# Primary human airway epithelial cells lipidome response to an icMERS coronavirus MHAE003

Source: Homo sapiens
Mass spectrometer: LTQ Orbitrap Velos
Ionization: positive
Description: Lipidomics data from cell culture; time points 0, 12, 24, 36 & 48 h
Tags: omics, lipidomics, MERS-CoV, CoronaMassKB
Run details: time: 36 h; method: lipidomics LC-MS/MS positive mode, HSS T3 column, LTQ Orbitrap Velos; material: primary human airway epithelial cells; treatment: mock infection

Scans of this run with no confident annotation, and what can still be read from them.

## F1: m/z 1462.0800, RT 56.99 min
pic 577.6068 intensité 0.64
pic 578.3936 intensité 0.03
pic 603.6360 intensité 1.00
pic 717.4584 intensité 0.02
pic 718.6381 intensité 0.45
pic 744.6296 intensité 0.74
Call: Tentative composition C78H156N2NaO16P2+. This ion alone may not settle the call. Some main peaks are unassigned, so the spectrum may be mixed.

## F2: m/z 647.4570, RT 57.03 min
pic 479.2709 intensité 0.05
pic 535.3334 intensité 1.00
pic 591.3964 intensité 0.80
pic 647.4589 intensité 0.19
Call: [M+H]+ of C42H63O3P, probably Irgafos 168, CC(C)(C)c1ccc(OP(Oc2ccc(C(C)(C)C)cc2C(C)(C)C)Oc2ccc(C(C)(C)C)cc2C(C)(C)C)c(C(C)(C)C)c1. Class: Benzene and substituted derivatives. (p = 0.83).
Fragment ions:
- 647.4589: C42H64O3P+ precursor
- 591.3964: C38H56O3P+ (loss of C4H8)
- 535.3334: C34H48O3P+
- 479.2709: C30H40O3P+
Possible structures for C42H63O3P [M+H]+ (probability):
- Irgafos 168, CC(C)(C)c1ccc(OP(Oc2ccc(C(C)(C)C)cc2C(C)(C)C)Oc2ccc(C(C)(C)C)cc2C(C)(C)C)c(C(C)(C)C)c1, p=0.83
- not listed, p=0.17

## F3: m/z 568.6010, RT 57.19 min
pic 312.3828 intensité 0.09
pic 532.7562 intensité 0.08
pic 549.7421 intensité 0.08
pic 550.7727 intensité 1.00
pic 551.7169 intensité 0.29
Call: Ion formula C37H78NO2+; adduct and structure open. This scan alone may not settle the call.

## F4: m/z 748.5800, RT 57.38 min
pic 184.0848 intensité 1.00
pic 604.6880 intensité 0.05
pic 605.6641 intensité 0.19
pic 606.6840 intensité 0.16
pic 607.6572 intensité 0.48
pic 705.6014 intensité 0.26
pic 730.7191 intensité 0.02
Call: Tentative composition C41H83NO8P+. This scan alone may not settle the call. Some main peaks are unassigned, so the spectrum may be mixed.

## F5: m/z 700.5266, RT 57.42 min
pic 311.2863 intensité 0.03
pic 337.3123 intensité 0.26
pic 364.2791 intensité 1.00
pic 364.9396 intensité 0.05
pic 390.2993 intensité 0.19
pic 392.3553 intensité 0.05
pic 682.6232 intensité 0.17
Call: Tentative composition C39H75NO7P+. This scan alone may not settle the call.

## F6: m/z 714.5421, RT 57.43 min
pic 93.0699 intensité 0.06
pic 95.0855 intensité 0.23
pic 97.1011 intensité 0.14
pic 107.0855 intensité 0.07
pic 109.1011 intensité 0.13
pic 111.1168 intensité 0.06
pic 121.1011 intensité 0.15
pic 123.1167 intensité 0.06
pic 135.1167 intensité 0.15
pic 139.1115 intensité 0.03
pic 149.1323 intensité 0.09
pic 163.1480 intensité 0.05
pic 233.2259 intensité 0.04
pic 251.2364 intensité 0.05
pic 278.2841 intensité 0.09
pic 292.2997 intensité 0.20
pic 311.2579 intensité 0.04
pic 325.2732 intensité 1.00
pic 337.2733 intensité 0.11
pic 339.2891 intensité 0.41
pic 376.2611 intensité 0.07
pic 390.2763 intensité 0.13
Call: C40H77NO7P+; most likely C40H76NO7P as [M+H]+. No structure assigned. Class: Glycerophospholipids. (p = 0.99).
Fragment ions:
- 339.2891: C21H39O3+
- 337.2733: C21H37O3+
- 325.2732: C20H37O3+
- 292.2997: C20H38N+
- 278.2841: C19H36N+
- 251.2364: C17H31O+
- 163.1480: C12H19+
- 149.1323: C11H17+
- 135.1167: C10H15+
- 123.1167: C9H15+
- 121.1011: C9H13+
- 111.1168: C8H15+
- 109.1011: C8H13+
- 107.0855: C8H11+
- 97.1011: C7H13+
- 95.0855: C7H11+
- 93.0699: C7H9+

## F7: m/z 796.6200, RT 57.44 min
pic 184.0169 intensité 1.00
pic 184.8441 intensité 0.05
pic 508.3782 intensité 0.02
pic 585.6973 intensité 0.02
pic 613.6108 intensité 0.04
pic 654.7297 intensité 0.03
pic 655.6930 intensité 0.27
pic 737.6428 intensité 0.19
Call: A weak lead: PC 38:2, C46H88NO8P, [M+H-H2O]+. (p = 0.50).
Fragment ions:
- 184.0169: C7H7NO3P+

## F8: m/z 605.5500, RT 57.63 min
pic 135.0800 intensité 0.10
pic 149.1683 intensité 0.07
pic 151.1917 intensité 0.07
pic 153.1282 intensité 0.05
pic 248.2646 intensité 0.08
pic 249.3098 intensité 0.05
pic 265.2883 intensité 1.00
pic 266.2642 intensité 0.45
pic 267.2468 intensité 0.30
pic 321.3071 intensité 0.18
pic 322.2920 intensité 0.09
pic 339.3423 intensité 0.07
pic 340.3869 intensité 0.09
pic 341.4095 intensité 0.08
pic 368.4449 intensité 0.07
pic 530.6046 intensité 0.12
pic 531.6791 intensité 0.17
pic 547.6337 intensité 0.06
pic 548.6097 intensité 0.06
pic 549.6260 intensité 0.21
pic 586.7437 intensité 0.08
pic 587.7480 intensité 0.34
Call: Ion formula C39H73O4+; adduct and structure open. This scan alone may not settle the call.

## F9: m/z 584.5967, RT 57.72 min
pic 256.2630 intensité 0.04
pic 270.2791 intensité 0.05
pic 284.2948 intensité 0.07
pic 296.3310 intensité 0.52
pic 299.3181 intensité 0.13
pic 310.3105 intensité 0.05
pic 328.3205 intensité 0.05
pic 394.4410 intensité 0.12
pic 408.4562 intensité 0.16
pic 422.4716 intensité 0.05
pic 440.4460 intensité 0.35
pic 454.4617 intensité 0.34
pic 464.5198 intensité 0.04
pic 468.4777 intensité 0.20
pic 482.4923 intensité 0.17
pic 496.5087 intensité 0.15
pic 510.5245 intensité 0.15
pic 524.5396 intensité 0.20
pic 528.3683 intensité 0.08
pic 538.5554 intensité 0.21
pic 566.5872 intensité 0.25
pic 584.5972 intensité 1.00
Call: Tentative composition C37H78NO3+. (p = 0.64).
Fragment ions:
- 584.5972: C37H78NO3+ precursor
- 566.5872: C37H76NO2+ (loss of H2O)
- 538.5554: C35H72NO2+ (loss of C2H6O)
- 524.5396: C34H70NO2+ (loss of C3H8O)
- 510.5245: C33H68NO2+ (loss of C4H10O)
- 496.5087: C32H66NO2+ (loss of C5H12O)
- 482.4923: C31H64NO2+
- 468.4777: C30H62NO2+
- 464.5198: C32H66N+
- 454.4617: C29H60NO2+
- 440.4460: C28H58NO2+
- 422.4716: C29H60N+
- 408.4562: C28H58N+
- 394.4410: C27H56N+
- 328.3205: C20H42NO2+
- 310.3105: C20H40NO+
- 296.3310: C20H42N+
- 284.2948: C18H38NO+
- 270.2791: C17H36NO+
- 256.2630: C16H34NO+

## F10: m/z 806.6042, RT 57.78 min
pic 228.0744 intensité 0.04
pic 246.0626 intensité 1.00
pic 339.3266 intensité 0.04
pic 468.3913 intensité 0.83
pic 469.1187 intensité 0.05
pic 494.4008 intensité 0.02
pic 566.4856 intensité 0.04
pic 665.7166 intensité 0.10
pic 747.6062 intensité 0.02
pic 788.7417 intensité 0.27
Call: Tentative composition C47H85NO7P+. This scan alone may not settle the call.

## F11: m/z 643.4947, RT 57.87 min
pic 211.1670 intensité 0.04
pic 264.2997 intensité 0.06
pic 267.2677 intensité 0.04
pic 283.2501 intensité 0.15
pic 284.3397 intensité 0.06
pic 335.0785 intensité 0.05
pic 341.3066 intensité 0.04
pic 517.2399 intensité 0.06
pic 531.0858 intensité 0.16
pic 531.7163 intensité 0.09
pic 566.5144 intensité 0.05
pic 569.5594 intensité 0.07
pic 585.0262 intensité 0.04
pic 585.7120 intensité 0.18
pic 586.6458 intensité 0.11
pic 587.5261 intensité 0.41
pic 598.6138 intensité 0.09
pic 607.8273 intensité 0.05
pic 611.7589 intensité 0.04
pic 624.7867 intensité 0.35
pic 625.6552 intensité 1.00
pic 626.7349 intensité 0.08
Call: Tentative composition C40H67O6+. This scan alone may not settle the call.

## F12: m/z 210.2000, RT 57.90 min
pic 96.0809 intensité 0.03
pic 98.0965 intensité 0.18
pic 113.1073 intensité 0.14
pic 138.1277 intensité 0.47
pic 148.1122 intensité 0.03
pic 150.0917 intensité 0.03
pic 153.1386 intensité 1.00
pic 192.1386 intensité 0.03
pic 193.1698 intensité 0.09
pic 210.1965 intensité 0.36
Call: Formula: undetermined. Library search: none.

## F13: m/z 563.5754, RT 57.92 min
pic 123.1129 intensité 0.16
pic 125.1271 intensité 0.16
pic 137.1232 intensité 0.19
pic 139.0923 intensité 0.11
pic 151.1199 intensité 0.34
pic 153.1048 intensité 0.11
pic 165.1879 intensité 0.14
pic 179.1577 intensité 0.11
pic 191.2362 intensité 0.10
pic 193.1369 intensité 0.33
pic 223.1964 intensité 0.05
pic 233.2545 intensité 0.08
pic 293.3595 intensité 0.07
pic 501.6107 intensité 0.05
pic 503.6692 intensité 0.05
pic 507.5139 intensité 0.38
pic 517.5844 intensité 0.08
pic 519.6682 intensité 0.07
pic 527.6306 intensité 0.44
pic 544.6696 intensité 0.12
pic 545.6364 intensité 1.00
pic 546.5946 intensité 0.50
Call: Ion formula C38H75O2+; adduct and structure open. This scan alone may not settle the call.

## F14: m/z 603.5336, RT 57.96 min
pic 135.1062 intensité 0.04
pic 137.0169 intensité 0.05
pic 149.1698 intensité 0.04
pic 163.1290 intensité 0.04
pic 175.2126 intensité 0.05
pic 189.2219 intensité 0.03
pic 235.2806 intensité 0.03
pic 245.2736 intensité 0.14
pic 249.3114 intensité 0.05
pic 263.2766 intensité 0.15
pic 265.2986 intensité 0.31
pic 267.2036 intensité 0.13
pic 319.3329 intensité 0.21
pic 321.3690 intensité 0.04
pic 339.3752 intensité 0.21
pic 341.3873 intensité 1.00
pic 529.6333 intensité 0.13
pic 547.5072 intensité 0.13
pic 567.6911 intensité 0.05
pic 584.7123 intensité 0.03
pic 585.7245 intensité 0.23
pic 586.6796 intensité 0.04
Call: Ion formula C39H71O4+; adduct and structure open. This scan alone may not settle the call. Some main peaks are unassigned, so the spectrum may be mixed.

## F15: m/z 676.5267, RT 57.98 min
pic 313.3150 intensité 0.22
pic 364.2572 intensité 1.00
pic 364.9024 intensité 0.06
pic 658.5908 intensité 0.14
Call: Ion formula C37H75NO7P+; adduct and structure open. This scan alone may not settle the call.
